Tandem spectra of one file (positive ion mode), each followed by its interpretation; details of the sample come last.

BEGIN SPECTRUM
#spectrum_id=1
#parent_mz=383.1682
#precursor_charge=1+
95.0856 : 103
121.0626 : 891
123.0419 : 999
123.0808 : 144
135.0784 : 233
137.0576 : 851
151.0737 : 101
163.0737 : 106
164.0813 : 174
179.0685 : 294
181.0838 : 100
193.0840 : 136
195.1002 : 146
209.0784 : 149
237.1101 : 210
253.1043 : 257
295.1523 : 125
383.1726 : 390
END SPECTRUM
Likely formula C17H28O8 ([M+Na]+, ion C17H28NaO8+). (p = 0.80). Observed at 9.9 min.
Peak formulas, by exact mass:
  m/z 95.0856 C7H11+
  m/z 121.0626 C6H10NaO+
  m/z 123.0419 C5H8NaO2+
  m/z 135.0784 C7H12NaO+
  m/z 137.0576 C6H10NaO2+
  m/z 151.0737 C7H12NaO2+
  m/z 163.0737 C8H12NaO2+
  m/z 179.0685 C8H12NaO3+
  m/z 181.0838 C8H14NaO3+
  m/z 193.0840 C9H14NaO3+ loss of C8H14O5
  m/z 195.1002 C9H16NaO3+ loss of C8H12O5
  m/z 209.0784 C9H14NaO4+ loss of C8H14O4
  m/z 237.1101 C11H18NaO4+ loss of C6H10O4
  m/z 253.1043 C11H18NaO5+ loss of C6H10O3
  m/z 295.1523 C14H24NaO5+ loss of C3H4O3
  m/z 383.1726 C17H28NaO8+ precursor

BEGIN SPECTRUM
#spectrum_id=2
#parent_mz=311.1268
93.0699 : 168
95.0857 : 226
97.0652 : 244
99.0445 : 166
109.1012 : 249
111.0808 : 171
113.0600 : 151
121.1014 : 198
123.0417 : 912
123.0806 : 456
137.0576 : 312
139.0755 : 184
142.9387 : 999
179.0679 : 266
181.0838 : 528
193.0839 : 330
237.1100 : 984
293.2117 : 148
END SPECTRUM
Low-mass fragments fit 139.0755 C8H11O2+, 121.1014 C9H13+, 113.0600 C6H9O2+, 111.0808 C7H11O+, 109.1012 C8H13+, 99.0445 C5H7O2+, 97.0652 C6H9O+, 95.0857 C7H11+, 93.0699 C7H9+. No formula scored well. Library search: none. Observed at 9.9 min.

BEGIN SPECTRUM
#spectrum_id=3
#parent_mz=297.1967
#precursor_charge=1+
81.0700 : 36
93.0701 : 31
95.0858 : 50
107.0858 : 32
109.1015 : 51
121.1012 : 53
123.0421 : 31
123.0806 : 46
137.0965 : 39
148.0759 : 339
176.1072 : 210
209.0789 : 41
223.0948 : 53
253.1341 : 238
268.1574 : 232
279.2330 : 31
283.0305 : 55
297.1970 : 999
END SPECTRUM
Likely formula C19H24N2O ([M+H]+, ion C19H25N2O+). Class: Benzene and substituted derivatives. (p = 0.82). Observed at 9.9 min.
Chance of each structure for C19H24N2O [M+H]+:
  [4-(diethylamino)phenyl]-[4-(ethylamino)phenyl]methanone, CCNc1ccc(C(=O)c2ccc(N(CC)CC)cc2)cc1 (0.05)
  [4-(diethylamino)phenyl]-[4-(dimethylamino)phenyl]methanone, CCN(CC)c1ccc(C(=O)c2ccc(N(C)C)cc2)cc1 (0.05)
  none of these (0.90)
Peak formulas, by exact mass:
  m/z 81.0700 C6H9+
  m/z 93.0701 C7H9+
  m/z 95.0858 C7H11+
  m/z 107.0858 C8H11+ loss of C11H14N2O
  m/z 109.1015 C8H13+ loss of C11H12N2O
  m/z 121.1012 C9H13+ loss of C10H12N2O
  m/z 137.0965 C9H13O+ loss of C10H12N2
  m/z 148.0759 C9H10NO+ loss of C10H15N
  m/z 176.1072 C11H14NO+ loss of C8H11N
  m/z 253.1341 C16H17N2O+ loss of C3H8
  m/z 268.1574 C17H20N2O+•
  m/z 297.1970 C19H25N2O+ precursor

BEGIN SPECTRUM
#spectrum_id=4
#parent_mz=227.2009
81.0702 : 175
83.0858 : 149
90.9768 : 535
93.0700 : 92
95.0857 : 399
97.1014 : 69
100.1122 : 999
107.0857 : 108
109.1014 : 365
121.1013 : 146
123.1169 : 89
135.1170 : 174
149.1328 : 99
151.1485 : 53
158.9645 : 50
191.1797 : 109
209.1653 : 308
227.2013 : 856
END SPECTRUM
Likely formula C14H26O2 ([M+H]+, ion C14H27O2+). Observed at 10.0 min.

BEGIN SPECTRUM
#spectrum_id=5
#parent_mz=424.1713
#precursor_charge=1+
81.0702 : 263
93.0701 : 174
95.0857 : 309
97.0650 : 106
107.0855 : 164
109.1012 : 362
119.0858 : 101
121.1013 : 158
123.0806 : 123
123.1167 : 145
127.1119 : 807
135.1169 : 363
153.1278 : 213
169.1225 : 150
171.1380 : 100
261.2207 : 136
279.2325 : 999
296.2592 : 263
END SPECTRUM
Low-mass fragments fit 171.1380 C10H19O2+, 169.1225 C10H17O2+, 153.1278 C10H17O+, 135.1169 C10H15+, 127.1119 C8H15O+, 123.1167 C9H15+, 121.1013 C9H13+, 119.0858 C9H11+, 109.1012 C8H13+, 107.0855 C8H11+, 97.0650 C6H9O+, 95.0857 C7H11+, 93.0701 C7H9+, 81.0702 C6H9+. Ranked ion formulas (unconfirmed): C21H31NO4PS+, score 0.08. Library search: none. Observed at 10.0 min.

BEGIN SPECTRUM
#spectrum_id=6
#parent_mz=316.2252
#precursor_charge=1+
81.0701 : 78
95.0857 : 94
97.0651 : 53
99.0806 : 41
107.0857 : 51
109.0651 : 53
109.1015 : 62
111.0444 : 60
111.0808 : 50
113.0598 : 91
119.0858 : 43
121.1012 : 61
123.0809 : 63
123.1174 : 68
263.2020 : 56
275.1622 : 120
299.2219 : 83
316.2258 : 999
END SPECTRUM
Composition C18H31NNaO2+; not identified further. Another ion of the same compound would help confirm this. (p = 0.91). Observed at 10.0 min.
Peak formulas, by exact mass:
  m/z 81.0701 C6H9+
  m/z 95.0857 C7H11+
  m/z 97.0651 C6H9O+
  m/z 99.0806 C6H11O+
  m/z 107.0857 C8H11+
  m/z 109.0651 C7H9O+
  m/z 109.1015 C8H13+
  m/z 111.0444 C6H7O2+
  m/z 111.0808 C7H11O+
  m/z 113.0598 C6H9O2+
  m/z 119.0858 C9H11+ loss of C9H20NNaO2
  m/z 121.1012 C9H13+ loss of C9H18NNaO2
  m/z 123.1174 C9H15+ loss of C9H16NNaO2
  m/z 299.2219 C18H30NNaO+•
  m/z 316.2258 C18H31NNaO2+ precursor

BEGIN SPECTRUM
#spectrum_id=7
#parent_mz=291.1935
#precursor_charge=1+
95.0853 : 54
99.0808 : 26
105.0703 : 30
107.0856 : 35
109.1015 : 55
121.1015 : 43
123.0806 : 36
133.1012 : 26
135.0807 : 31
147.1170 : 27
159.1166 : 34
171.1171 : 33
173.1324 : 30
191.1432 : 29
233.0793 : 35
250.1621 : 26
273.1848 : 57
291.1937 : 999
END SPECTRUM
Composition C16H28NaO3+; not identified further. Another ion of the same compound would help confirm this. (p = 0.92). Observed at 10.1 min.
Peak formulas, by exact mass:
  m/z 95.0853 C7H11+ loss of C9H17NaO3
  m/z 99.0808 C6H11O+ loss of C10H17NaO2
  m/z 105.0703 C8H9+ loss of C8H19NaO3
  m/z 107.0856 C8H11+ loss of C8H17NaO3
  m/z 109.1015 C8H13+ loss of C8H15NaO3
  m/z 121.1015 C9H13+ loss of C7H15NaO3
  m/z 133.1012 C10H13+ loss of C6H15NaO3
  m/z 135.0807 C9H11O+ loss of C7H17NaO2
  m/z 147.1170 C11H15+ loss of C5H13NaO3
  m/z 159.1166 C12H15+ loss of C4H13NaO3
  m/z 171.1171 C13H15+ loss of C3H13NaO3
  m/z 173.1324 C13H17+ loss of C3H11NaO3
  m/z 191.1432 C13H19O+ loss of C3H9NaO2
  m/z 291.1937 C16H28NaO3+ precursor

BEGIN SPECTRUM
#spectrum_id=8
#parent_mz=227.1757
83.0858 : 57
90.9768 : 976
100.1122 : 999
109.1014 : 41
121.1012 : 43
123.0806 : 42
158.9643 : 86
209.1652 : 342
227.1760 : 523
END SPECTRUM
[M+H]+ of C12H22N2O2; best candidate, uncertain: 1,8-diazacyclotetradecane-2,7-dione, O=C1CCCCC(=O)NCCCCCCN1. A better scan would help confirm this. (p = 0.59). Observed at 10.1 min.
Chance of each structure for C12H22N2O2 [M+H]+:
  1,8-diazacyclotetradecane-2,7-dione, O=C1CCCCC(=O)NCCCCCCN1 (0.59)
  none of these (0.41)
Peak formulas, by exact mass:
  m/z 83.0858 C6H11+ loss of C6H12N2O2
  m/z 100.1122 C6H14N+ loss of C6H9NO2
  m/z 109.1014 C8H13+ loss of C4H10N2O2
  m/z 121.1012 C9H13+ loss of C3H10N2O2
  m/z 209.1652 C12H21N2O+ loss of H2O
  m/z 227.1760 C12H23N2O2+ precursor

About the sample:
Source given for the study: environmental samples
MS platform: Q Exactive
Sample metadata: material: seawater dissolved organic matter extract; extract: PPL solid-phase extraction, methanol eluate; setting: dark incubation experiment
Data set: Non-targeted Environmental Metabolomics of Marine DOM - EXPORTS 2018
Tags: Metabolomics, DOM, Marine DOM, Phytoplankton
